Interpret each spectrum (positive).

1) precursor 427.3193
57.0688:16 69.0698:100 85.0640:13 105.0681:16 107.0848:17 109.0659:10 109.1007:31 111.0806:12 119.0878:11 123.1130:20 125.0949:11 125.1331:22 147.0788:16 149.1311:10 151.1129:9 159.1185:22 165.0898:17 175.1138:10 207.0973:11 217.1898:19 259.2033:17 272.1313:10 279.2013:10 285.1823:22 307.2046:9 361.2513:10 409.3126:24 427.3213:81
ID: Ion formula C28H43O3+; adduct and structure open. RT 8.1 min.

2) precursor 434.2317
69.0686:3 79.0538:3 91.0532:2 105.0701:3 107.0851:39[C8H11+] 108.0920:2 119.0841:2 131.0869:2 145.0638:3 145.0999:4 159.0794:5[C11H11O+] 159.1181:5 161.1340:2 173.0971:4 173.1327:43[C13H17+] 186.2208:12 187.1473:34[C14H19+] 197.1315:14[C15H17+] 198.1391:3 201.1273:6[C14H17O+] 215.1422:100[C15H19O+] 216.1518:2 220.0971:56[C12H14NO3+] 221.0988:3 234.1092:2 337.2765:3 416.2200:20[C27H30NO3+ (H2O lost)] 434.2317:6[C27H32NO4+ precursor]
ID: Tentatively fusaridione A, CC=C(C)C=C(C)C=CC=C(C)C=CC(=O)C1(C)C(=O)NC(Cc2ccc(O)cc2)C1=O (C27H31NO4, [M+H]+). Estimated probability 0.64. RT 7.5 min.
Possible structures for C27H31NO4 [M+H]+ (probability): fusaridione A, CC=C(C)C=C(C)C=CC=C(C)C=CC(=O)C1(C)C(=O)NC(Cc2ccc(O)cc2)C1=O (64%); something else (36%)

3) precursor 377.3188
57.0693:44[C4H9+] 67.0528:24 69.0694:100[C5H9+] 81.0694:10[C6H9+] 83.0860:35[C6H11+] 109.1005:13[C8H13+] 121.1009:30[C9H13+] 125.1332:15[C9H17+] 133.1042:6 143.0834:15 159.1154:36 183.1158:8[C14H15+] 185.1319:13[C14H17+] 187.1454:12 211.1456:8 213.1643:10[C16H21+] 251.1779:41[C19H23+] 252.1886:34 253.1954:10[C19H25+] 253.7181:5 293.2170:8 307.2388:9 377.3214:37[C28H41+ precursor]
ID: Likely formula C28H44O2 ([M+H-2H2O]+, ion C28H41+). Estimated probability 0.80. RT 8.0 min.
Possible structures for C28H44O2 [M+H-2H2O]+ (probability): 5,6-Epoxyergosterol, CC(C)C(C)C=CC(C)C1CCC2C3=CC4OC45CC(O)CCC5(C)C3CCC21C (10%); CC(C)C(C)C=CC(C)C1CCC2C3=CCC4(O)CC(O)CCC4(C)C3=CCC21C (in silico) (4%); CC(C)C(C)C=CC(C)C1CCC2C3=CC(O)C4=CC(O)CCC4(C)C3CCC21C (in silico) (4%); something else (82%)

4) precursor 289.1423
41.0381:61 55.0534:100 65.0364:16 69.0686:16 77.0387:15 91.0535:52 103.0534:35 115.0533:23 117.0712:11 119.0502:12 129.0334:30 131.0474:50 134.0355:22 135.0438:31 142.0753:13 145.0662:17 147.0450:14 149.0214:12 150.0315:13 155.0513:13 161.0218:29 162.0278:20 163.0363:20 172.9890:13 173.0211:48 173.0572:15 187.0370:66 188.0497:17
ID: Ion formula C17H21O4+; adduct and structure open. A better scan would help confirm this. RT 7.5 min.

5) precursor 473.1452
101.0388:19[C8H5+] 130.0284:51 130.0642:23[C9H8N+] 132.0434:75[C8H6NO+] 146.0603:34[C9H8NO+] 167.0613:21 169.0746:36 170.0599:43[C11H8NO+] 171.0534:27 173.1070:23[C11H13N2+] 174.0547:34[C10H8NO2+] 181.0772:21 183.0919:56[C12H11N2+] 185.0715:20[C11H9N2O+] 185.1060:32 186.2202:31 195.0918:100[C13H11N2+] 196.0976:71 199.0501:59[C11H7N2O2+] 210.1019:42[C13H12N3+] 211.0853:84 212.0556:19[C9H10NO5+] 257.1263:89 285.0924:22 300.1136:20[C19H14N3O+] 339.0838:26[C17H13N3O5+•] 341.1400:27[C21H17N4O+] 395.1156:22
ID: Ion formula C25H21N4O6+; adduct and structure open. A better scan would help confirm this. Estimated probability 0.95. RT 7.2 min.

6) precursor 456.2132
43.0177:11[C2H3O+] 44.0487:16[C2H6N+] 65.0390:22[C5H5+] 71.0865:3 79.0539:31[C6H7+] 84.0881:20 91.0534:52[C7H7+] 93.0696:8[C7H9+] 105.0699:11[C8H9+] 107.0849:100[C8H11+] 107.9375:3 108.0920:19 119.0879:4 121.0648:6[C8H9O+] 128.0613:12[C10H8+•] 133.1078:8 145.0990:18 159.0777:42[C9H12NaO+] 161.2005:3 172.1262:12 173.0838:4 174.1043:11[C12H14O+•] 175.1090:6[C10H16NaO+] 183.0919:8 242.0780:32[C12H13NNaO3+] 256.1032:6
ID: Tentatively fusaridione A, CC=C(C)C=C(C)C=CC=C(C)C=CC(=O)C1(C)C(=O)NC(Cc2ccc(O)cc2)C1=O (C27H31NO4, [M+Na]+). Another ion of the same compound would help confirm this. Estimated probability 0.59. RT 7.5 min.

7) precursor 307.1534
41.0376:12[C3H5+] 43.0538:15[C3H7+] 55.0539:82[C4H7+] 57.0689:12[C4H9+] 69.0688:17 91.0534:23[C7H7+] 103.0529:14 117.0706:18[C9H9+] 119.0480:26[C8H7O+] 131.0475:18 135.0426:24 145.0649:14[C10H9O+] 146.0376:12 147.0449:16 149.0220:11 157.0285:14 159.0412:10 163.0382:12[C9H7O3+] 171.0435:19 173.0220:26 175.0387:100[C10H7O3+] 176.0483:10 187.0381:64 189.0527:16 191.0331:31[C10H7O4+] 201.0535:13 215.0707:19 289.1431:21[C17H21O4+ (H2O lost)]
ID: Best ion formula, uncertain: C17H23O5+. A better scan would help confirm this. Estimated probability 0.78. RT 7.1 min.

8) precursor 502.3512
41.0379:6[C3H5+] 57.0697:21[C4H9+] 67.0527:8 69.0703:100[C5H9+] 76.0382:6[C2H6NO2+] 88.0382:9[C3H6NO2+] 93.0695:11[C7H9+] 95.0842:13 104.0345:12[C3H6NO3+] 105.0697:10[C8H9+] 116.0488:8[C8H6N+] 126.0594:10 131.0829:10 133.1006:10[C10H13+] 149.0972:6 156.0813:7[C11H10N+] 157.1022:7 159.1174:11[C12H15+] 161.0973:8 173.1296:10 187.1455:7 213.1642:6[C16H21+] 232.1277:6 268.1715:6 297.1742:6 363.3049:7[C27H39+] 452.3127:8 466.3268:6
ID: Best ion formula, uncertain: C30H48NO5+. Estimated probability 0.70. RT 7.9 min.

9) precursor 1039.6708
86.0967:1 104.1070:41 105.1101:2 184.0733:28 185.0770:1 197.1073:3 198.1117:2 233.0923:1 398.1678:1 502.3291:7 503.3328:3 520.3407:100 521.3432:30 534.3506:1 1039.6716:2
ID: Best ion formula, uncertain: C52H101N2O14P2+. Much of the strong signal is not assigned to this ion. RT 6.9 min.

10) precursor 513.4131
57.0698:27[C4H9+] 71.0853:18[C5H11+] 81.0703:28[C6H9+] 95.0850:35[C7H11+] 97.1013:40[C7H13+] 109.1017:14[C8H13+] 121.1002:16[C9H13+] 123.1173:28[C9H15+] 125.1325:15[C9H17+] 135.1165:69[C10H15+] 149.1324:23[C11H17+] 153.0913:31[C9H13O2+] 153.1250:13 163.1122:22[C11H15O+] 163.1495:25 167.1063:36[C10H15O2+] 177.1275:19[C12H17O+] 177.1643:27[C13H21+] 181.1211:60[C11H17O2+] 193.1945:42[C14H25+] 195.1388:19 199.1674:17 209.1515:34 219.2103:45[C16H27+] 233.2259:100[C17H29+] 243.2104:23[C18H27+] 261.2211:88[C18H29O+] 279.2315:88[C18H31O2+]
ID: Best ion formula, uncertain: C30H57O6+. Estimated probability 0.70. RT 8.0 min.

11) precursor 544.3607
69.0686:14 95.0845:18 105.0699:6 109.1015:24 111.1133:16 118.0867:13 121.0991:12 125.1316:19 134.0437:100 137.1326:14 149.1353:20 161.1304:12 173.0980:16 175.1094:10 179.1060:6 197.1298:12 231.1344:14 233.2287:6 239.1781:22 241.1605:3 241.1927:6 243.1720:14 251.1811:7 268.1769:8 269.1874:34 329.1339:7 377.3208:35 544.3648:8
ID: By mass alone: 137.1326 C10H17+, 125.1316 C9H17+, 118.0867 C5H12NO2+, 109.1015 C8H13+, 105.0699 C8H9+. RT 8.1 min.

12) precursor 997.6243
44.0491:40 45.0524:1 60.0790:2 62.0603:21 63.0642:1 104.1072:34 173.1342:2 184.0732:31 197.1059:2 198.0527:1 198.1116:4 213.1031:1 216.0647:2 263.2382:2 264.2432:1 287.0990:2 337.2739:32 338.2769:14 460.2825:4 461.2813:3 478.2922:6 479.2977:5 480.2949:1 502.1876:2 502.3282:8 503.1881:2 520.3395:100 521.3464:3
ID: By mass alone: 104.1072 C5H14NO+, 62.0603 C2H8NO+, 44.0491 C2H6N+. Commonly read as 104.1072 (choline), though other structures fit. RT 6.9 min.

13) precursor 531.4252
69.0684:7 111.1165:11[C8H15+] 123.1191:3 125.1323:11[C9H17+] 139.1104:14 141.0878:3 149.1347:5 153.1283:5 167.1071:7[C10H15O2+] 169.1192:6 181.1221:19[C11H17O2+] 181.1573:8 193.1930:4 199.1676:43 217.1740:3 219.2100:21[C16H27+] 233.2239:6 237.2214:47[C16H29O+] 243.2093:4 261.2199:21[C18H29O+] 279.2321:52[C18H31O2+] 297.2412:99[C18H33O3+] 315.2516:55[C18H35O4+] 477.3941:5[C30H53O4+ (3 H2O lost)] 495.4013:56 513.4117:100 514.4139:4 531.4225:77[C30H59O7+ precursor]
ID: Likely formula C30H58O7 ([M+H]+, ion C30H59O7+). Estimated probability 0.96. RT 7.2 min.

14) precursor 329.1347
81.0702:11[C6H9+] 117.0722:8 133.1129:2 252.9646:7 252.9921:5 253.8890:5 255.1351:11[C15H20NaO2+ (C2H2O3 lost)] 287.3205:3 311.1251:40[C17H20NaO4+ (H2O lost)] 329.1347:100[C17H22NaO5+ precursor]
ID: Best ion formula, uncertain: C17H22NaO5+. Estimated probability 0.74. RT 8.2 min.

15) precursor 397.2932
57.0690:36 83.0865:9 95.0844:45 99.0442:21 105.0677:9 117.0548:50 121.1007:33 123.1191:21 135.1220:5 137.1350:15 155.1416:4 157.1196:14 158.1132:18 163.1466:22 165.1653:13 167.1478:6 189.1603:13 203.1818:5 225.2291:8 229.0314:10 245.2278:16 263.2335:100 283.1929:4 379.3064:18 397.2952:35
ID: Ion formula C23H41O5+; adduct and structure open. A better scan would help confirm this. RT 7.7 min.

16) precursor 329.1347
98.9842:9 109.1001:8[C8H13+] 117.0712:4 118.0756:18 147.0659:3[C6H11O4+] 174.9902:14 195.0860:10 252.9975:7 253.0305:1 276.2067:3 285.2911:3 294.2102:12 310.3057:6 311.1258:34[C17H20NaO4+ (H2O lost)] 312.2326:6 329.1353:100[C17H22NaO5+ precursor]
ID: Likely formula C17H22O5 ([M+Na]+, ion C17H22NaO5+). Another ion of the same compound would help confirm this. Estimated probability 0.87. RT 7.5 min.

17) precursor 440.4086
44.0489:73[C2H6N+] 55.0527:8 57.0688:34 62.0276:4 62.0595:82[C2H8NO+] 69.0341:4 69.0687:9 71.0852:5[C5H11+] 72.0795:8 81.0702:5[C6H9+] 83.0848:19[C6H11+] 84.0801:35[C5H10N+] 85.0644:57[C5H9O+] 85.1014:12[C6H13+] 86.0583:5 95.0845:10[C7H11+] 97.1012:5[C7H13+] 102.0913:79[C5H12NO+] 112.1104:8 129.1389:5 131.0839:8 149.1280:8 157.1012:5[C12H13+] 174.1000:6 197.1335:7 219.2157:7 283.2629:100[C18H35O2+] 340.3197:43[C21H42NO2+]
ID: Likely formula C27H53NO3 ([M+H]+, ion C27H54NO3+). Estimated probability 0.71. RT 8.1 min.

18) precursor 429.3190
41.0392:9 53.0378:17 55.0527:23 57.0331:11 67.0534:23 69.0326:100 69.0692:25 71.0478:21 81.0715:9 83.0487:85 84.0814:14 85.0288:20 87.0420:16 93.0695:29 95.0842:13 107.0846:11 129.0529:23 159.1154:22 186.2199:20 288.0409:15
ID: By mass alone: 107.0846 C8H11+, 93.0695 C7H9+, 85.0288 C4H5O2+, 69.0692 C5H9+, 67.0534 C5H7+, 57.0331 C3H5O+, 53.0378 C4H5+, 41.0392 C3H5+. RT 7.9 min.

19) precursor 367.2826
55.0540:28[C4H7+] 57.0320:12 57.0688:19[C4H9+] 67.0530:48 69.0339:44[C4H5O+] 69.0715:8 79.0539:12[C6H7+] 81.0702:75[C6H9+] 83.0865:18 85.0995:12 87.0426:10 91.0540:27[C7H7+] 93.0699:22[C7H9+] 95.0849:100[C7H11+] 97.1003:17[C7H13+] 109.1003:42[C8H13+] 111.0806:8[C7H11O+] 119.0851:21[C9H11+] 121.1001:22[C9H13+] 123.1158:20[C9H15+] 137.1303:12 149.1336:15 163.1464:28 213.0992:23 245.2249:22[C18H29+] 263.2363:32[C18H31O+] 349.1430:8 367.2807:11[C22H39O4+ precursor]
ID: Likely formula C22H38O4 ([M+H]+, ion C22H39O4+). Estimated probability 0.77. RT 8.0 min.

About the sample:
Species: Penicillium atrosanguineum
MS platform: 6545 Q-TOF LC/MS
Preparation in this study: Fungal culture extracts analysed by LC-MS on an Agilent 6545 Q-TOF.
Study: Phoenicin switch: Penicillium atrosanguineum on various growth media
